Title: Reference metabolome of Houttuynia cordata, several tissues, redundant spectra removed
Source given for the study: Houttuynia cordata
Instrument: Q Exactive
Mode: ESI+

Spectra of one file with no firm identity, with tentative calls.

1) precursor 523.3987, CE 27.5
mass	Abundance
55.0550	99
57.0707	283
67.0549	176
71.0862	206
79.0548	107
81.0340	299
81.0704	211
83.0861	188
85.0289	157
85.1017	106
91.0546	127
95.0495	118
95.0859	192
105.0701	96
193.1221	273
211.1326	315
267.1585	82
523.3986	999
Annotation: Best ion formula, uncertain: C31H55O6+. (p = 0.81)

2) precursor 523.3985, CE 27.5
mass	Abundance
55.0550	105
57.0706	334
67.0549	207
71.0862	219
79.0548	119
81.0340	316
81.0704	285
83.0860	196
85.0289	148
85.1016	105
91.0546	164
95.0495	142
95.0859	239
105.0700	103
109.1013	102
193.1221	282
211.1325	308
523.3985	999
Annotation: Peaks explained: 81.0340 C5H5O+, 57.0706 C4H9+. Best ion formula, uncertain: C31H55O6+. (p = 0.81)

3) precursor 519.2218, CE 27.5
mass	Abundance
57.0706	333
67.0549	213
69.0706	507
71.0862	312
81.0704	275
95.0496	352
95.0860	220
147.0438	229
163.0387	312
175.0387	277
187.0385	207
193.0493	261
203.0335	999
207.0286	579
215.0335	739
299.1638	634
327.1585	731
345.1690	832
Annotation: Best ion formula, uncertain: C27H35O10+. (p = 0.86)
